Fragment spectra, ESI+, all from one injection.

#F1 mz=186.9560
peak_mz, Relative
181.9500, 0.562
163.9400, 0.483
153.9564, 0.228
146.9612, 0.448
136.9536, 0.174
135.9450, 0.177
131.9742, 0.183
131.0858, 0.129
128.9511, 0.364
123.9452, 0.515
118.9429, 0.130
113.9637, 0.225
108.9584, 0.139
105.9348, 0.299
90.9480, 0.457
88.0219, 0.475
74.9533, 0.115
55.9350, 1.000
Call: Likely inorganic or metal-containing ion. Eluted at 2.8 min.

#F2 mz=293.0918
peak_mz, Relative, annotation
293.0913, 1.000, C17H13N2O3+ (precursor)
275.1031, 0.029, 
251.0810, 0.044, C15H11N2O2+ loss of C2H2O
247.0864, 0.049, C16H11N2O+ loss of CH2O2
233.0706, 0.087, C15H9N2O+ loss of C2H4O2
223.0860, 0.028, C14H11N2O+ loss of C3H2O2
200.0332, 0.015, 
190.0490, 0.023, 
174.0551, 0.061, C10H8NO2+
162.0547, 0.167, C9H8NO2+
161.0672, 0.014, 
149.0231, 0.018, C8H5O3+
146.0602, 0.114, C9H8NO+
146.0233, 0.015, 
144.0444, 0.049, C9H6NO+
132.0439, 0.088, C8H6NO+
120.0445, 0.035, C7H6NO+
104.0495, 0.032, C7H6N+
Call: Ion C17H13N2O3+, likely [M+H]+ of C17H12N2O3; structure open. Eluted at 3.0 min.
Ranked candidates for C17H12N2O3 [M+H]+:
  8% O=C1C2ON=C(c3ccccc3)C2C(=O)N1c1ccccc1
  7% 3-(1,2-benzoxazol-3-yl)-1-phenylpyrrolidine-2,5-dione, O=C1CC(c2noc3ccccc23)C(=O)N1c1ccccc1
  4% O=C1CC2(O)c3ccccc3N3C(=O)c4ccccc4N1C32
  3% O=C1C2C3ON(c4ccccc43)C2C(=O)N1c1ccccc1
  78% other

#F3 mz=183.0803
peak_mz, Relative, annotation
183.0798, 1.000, C13H11O+ (precursor)
177.9565, 0.102, 
165.0696, 0.400, C13H9+ loss of H2O
159.9693, 0.089, 
155.9743, 0.134, 
155.0854, 0.651, C12H11+ loss of CO
155.0488, 0.252, C11H7O+ loss of C2H4
153.0695, 0.155, C12H9+ loss of CH2O
148.9765, 0.073, 
141.0696, 0.241, C11H9+ loss of C2H2O
131.9742, 0.183, 
113.9638, 0.269, 
105.0332, 0.103, C7H5O+ loss of C6H6
95.0853, 0.080, 
91.0542, 0.065, C7H7+ loss of C6H4O
81.0704, 0.081, 
74.0970, 0.335, 
72.9372, 0.088, 
Call: Ion C13H11O+, likely [M+H]+ of C13H10O; structure open. Eluted at 2.8 min.

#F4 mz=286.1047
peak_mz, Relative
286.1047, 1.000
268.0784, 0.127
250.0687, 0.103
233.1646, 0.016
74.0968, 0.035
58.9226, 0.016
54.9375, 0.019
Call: The ion is C14H17NNaO4+. This ion alone may not settle the call. Eluted at 3.1 min.

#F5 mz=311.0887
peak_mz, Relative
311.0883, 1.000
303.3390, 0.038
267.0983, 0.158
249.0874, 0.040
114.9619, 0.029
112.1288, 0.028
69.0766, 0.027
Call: Tentative composition C16H16NaO5+. Eluted at 3.1 min.

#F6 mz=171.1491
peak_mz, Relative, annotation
171.1490, 0.865, C9H19N2O+ (precursor)
153.0698, 0.338, 
148.9768, 0.026, 
143.0857, 0.099, 
142.1463, 0.030, 
129.0697, 0.044, 
128.0620, 0.070, 
115.0544, 0.022, 
100.1127, 0.012, 
89.0713, 1.000, C3H9N2O+ loss of C6H10
83.0860, 0.229, C6H11+ from *C1CCCCC1
72.0449, 0.833, C3H6NO+ loss of C6H13N
55.0548, 0.108, C4H7+
55.0185, 0.016, 
Call: [M+H]+ of C9H18N2O, probably 3-Cyclohexyl-1,1-dimethylurea, CN(C)C(=O)NC1CCCCC1. Eluted at 3.0 min.
Ranked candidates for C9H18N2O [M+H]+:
  71% 3-Cyclohexyl-1,1-dimethylurea, CN(C)C(=O)NC1CCCCC1
  29% other

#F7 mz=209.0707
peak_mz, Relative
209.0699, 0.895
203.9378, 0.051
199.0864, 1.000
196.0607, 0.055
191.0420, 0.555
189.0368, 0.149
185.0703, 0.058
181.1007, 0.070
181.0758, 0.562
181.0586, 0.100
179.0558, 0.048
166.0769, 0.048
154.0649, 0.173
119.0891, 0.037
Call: Tentative composition C13H9N2O+. This ion alone may not settle the call. Eluted at 3.2 min.

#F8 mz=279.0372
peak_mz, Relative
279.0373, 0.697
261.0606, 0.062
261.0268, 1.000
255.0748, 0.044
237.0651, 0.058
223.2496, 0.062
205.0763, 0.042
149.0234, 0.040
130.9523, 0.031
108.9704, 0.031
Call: Precursor loses H2O to 261.0268. Tentative formulas, best first: C8H12N2O7P+, score 0.54; C13H8N2NaO4+, score 0.29. The first would be C8H11N2O7P as [M+H]+. Assuming C8H12N2O7P+: main product ions: 261.0268 C8H10N2O6P+, 149.0234 C8H5O3+. Eluted at 2.9 min.

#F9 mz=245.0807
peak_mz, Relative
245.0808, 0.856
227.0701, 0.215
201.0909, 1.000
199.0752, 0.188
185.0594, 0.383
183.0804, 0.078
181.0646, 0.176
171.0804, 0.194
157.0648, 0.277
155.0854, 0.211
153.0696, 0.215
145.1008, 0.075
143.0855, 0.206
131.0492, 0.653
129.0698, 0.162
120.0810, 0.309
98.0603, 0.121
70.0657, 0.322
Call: Precursor loses H2O to 227.0701, CO2 to 201.0909, C2H4O2 to 185.0594, C2H2O3 to 171.0804. Low-mass fragments fit 155.0854 C12H11+, 143.0855 C11H11+, 129.0698 C10H9+, 98.0603 C5H8NO+. Eluted at 3.1 min.

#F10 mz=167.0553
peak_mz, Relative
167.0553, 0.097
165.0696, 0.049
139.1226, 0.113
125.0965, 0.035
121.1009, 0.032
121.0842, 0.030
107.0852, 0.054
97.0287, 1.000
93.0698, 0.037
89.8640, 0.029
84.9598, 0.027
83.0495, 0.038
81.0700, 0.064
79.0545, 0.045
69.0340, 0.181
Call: Tentative formulas, best first: C5H11O6+, score 0.29. Eluted at 2.8 min.

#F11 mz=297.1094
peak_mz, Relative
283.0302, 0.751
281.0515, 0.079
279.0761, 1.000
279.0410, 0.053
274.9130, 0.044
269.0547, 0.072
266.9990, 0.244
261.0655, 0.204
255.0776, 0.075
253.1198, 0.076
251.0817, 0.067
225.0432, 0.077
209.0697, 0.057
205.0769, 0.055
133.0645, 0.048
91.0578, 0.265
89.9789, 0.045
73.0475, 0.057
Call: The ion is C16H18NaO4+. This ion alone may not settle the call. Much of the strong signal is not assigned to this ion. Eluted at 3.0 min.

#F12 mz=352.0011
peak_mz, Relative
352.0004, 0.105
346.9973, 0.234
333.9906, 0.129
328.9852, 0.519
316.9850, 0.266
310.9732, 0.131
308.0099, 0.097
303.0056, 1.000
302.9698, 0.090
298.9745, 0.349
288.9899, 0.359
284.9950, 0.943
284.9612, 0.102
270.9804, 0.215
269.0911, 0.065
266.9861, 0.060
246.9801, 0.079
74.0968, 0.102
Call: Precursor loses H2O to 333.9906. Low-mass fragments fit 74.0968 C4H12N+. Eluted at 2.9 min.

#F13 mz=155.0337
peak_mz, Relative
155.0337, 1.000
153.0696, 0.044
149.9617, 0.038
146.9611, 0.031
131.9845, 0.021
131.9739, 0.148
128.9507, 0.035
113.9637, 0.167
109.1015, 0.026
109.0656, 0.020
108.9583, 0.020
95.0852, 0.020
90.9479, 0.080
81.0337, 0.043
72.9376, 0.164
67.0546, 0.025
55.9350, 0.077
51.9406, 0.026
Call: Ion C7H7O4+, likely [M+H]+ of C7H6O4; structure open. Eluted at 2.8 min.

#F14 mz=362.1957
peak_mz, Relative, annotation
334.0907, 0.101, 
303.3247, 0.061, 
243.0178, 0.041, 
219.9990, 0.126, 
219.9730, 0.089, 
156.0436, 0.039, 
136.9485, 0.039, 
74.0969, 1.000, C4H12N+
57.0704, 0.088, C4H9+
Call: Tentative composition C20H28NO5+. Eluted at 2.8 min.

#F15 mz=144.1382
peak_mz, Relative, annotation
144.1382, 1.000, C8H18NO+ (precursor)
129.0654, 0.032, 
121.9662, 0.061, 
116.9717, 0.017, 
102.0917, 0.178, C5H12NO+ loss of C3H6
88.0761, 0.611, C4H10NO+ loss of C4H8
86.0604, 0.023, 
74.0605, 0.178, C3H8NO+ loss of C5H10
74.0026, 0.016, 
71.0495, 0.050, C4H7O+ loss of C4H11N
70.0654, 0.038, C4H8N+ loss of C4H10O
62.9296, 0.020, 
57.0705, 0.365, C4H9+ loss of C4H9NO
57.0341, 0.025, C3H5O+ loss of C5H13N
55.0547, 0.034, C4H7+ loss of C4H11NO
53.0031, 0.017, 
Call: Ion C8H18NO+, likely [M+H]+ of C8H17NO; structure open. Eluted at 3.2 min.

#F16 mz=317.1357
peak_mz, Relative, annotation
317.1354, 1.000, C16H22NaO5+ (precursor)
299.0420, 0.215, 
294.0174, 0.014, 
273.1093, 0.263, C14H18NaO4+ loss of C2H4O
243.0993, 0.015, C13H16NaO3+ loss of C3H6O2
102.0565, 0.012, 
87.1057, 0.013, 
60.9193, 0.011, 
Call: Ion C16H22NaO5+, likely [M+Na]+ of C16H22O5; structure open. Eluted at 3.1 min.

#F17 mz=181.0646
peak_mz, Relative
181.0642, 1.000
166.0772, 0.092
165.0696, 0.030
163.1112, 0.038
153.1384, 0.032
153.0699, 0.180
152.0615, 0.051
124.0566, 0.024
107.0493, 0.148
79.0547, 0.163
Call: The ion is C13H9O+. Eluted at 3.0 min.

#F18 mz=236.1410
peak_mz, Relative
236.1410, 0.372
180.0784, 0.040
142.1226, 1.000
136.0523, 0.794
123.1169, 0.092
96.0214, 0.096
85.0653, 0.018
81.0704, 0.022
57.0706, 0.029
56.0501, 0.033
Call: Low-mass fragments fit 142.1226 C8H16NO+, 123.1169 C9H15+. Eluted at 2.9 min.

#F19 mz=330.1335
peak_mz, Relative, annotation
330.1349, 0.641, C18H20NO5+ (precursor)
307.0262, 0.105, 
271.0973, 0.689, C16H15O4+ loss of C2H5NO
253.0852, 0.275, 
245.0799, 0.130, 
233.0811, 0.160, C13H13O4+ loss of C5H7NO
231.0642, 0.174, 
225.0906, 0.162, C15H13O2+
225.0036, 0.109, 
215.0697, 0.211, C13H11O3+
211.0752, 1.000, C14H11O2+
197.0603, 0.094, C13H9O2+
185.0590, 0.172, C12H9O2+
183.0795, 0.099, 
169.0646, 0.214, C12H9O+
98.0601, 0.134, C5H8NO+
86.0603, 0.215, C4H8NO+
74.0969, 0.161, C4H12N+
Call: Tentative composition C18H20NO5+. Eluted at 3.0 min.

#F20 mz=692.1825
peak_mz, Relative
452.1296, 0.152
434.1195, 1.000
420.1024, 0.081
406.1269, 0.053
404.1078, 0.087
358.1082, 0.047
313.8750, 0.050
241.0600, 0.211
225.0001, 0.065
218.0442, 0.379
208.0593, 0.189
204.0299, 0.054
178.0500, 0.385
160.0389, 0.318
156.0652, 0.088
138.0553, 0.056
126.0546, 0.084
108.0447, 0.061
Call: Low-mass fragments fit 138.0553 C7H8NO2+, 108.0447 C6H6NO+. Eluted at 3.1 min.

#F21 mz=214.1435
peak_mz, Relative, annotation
186.0992, 0.033, 
168.0895, 0.044, 
158.0268, 0.077, 
144.0889, 0.053, 
141.0001, 0.139, 
102.0551, 0.292, C4H8NO2+
95.0858, 1.000, C7H11+
95.0492, 0.060, C6H7O+
74.0606, 0.127, C3H8NO+
71.0499, 0.026, 
69.0704, 0.031, 
67.0546, 0.025, 
57.0705, 0.039, 
56.0502, 0.031, 
53.0391, 0.041, C4H5+
Call: Ion C11H20NO3+, likely [M+H]+ of C11H19NO3; structure open. Likely class: Carboxylic acids and derivatives. Eluted at 2.8 min.
Ranked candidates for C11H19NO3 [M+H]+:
  8% C7-HSL, CCCCCCC(=O)NC1CCOC1=O
  6% 5-methyl-N-[(3S)-2-oxooxolan-3-yl]hexanamide, CC(C)CCCC(=O)NC1CCOC1=O
  5% CCC(C)CCC(=O)NC1CCOC1=O (in silico)
  81% other

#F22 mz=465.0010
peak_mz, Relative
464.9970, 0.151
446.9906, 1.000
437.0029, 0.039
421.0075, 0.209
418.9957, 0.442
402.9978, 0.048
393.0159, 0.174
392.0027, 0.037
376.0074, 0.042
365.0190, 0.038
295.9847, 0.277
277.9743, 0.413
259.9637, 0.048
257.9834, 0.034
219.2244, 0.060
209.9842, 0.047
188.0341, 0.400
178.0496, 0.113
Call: Precursor loses H2O to 446.9906, CH2O2 to 418.9957. Eluted at 3.1 min.

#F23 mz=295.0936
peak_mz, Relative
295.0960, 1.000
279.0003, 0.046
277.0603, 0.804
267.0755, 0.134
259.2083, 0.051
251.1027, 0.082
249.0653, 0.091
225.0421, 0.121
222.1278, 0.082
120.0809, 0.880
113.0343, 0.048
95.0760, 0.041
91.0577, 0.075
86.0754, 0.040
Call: Low-mass fragments fit 120.0809 C8H10N+, 113.0343 C4H5N2O2+. Possible markers: 120.0809 (phenylalanine immonium). Tentative formulas, best first: C14H11N6O2+, score 0.17. Eluted at 3.2 min.

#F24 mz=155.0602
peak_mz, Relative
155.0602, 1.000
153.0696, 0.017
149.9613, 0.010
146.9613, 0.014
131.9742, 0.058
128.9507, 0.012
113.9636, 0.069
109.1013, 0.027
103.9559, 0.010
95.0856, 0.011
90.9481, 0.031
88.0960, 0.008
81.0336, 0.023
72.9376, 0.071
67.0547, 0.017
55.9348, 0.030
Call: Tentative composition C10H7N2+. May be an in-source fragment. Eluted at 2.9 min.

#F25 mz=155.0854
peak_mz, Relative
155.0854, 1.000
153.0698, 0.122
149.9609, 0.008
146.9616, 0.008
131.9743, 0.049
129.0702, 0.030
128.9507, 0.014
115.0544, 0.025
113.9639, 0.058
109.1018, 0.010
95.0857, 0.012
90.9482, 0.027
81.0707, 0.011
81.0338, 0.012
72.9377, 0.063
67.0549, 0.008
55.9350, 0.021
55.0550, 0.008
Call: The ion is C12H11+. May be an in-source fragment. Eluted at 3.1 min.

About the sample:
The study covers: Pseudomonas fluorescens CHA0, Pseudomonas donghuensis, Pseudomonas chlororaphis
Instrument: Q Exactive HF
Preparation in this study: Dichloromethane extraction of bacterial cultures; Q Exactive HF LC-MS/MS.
Sample: extract: dichloromethane
Dataset: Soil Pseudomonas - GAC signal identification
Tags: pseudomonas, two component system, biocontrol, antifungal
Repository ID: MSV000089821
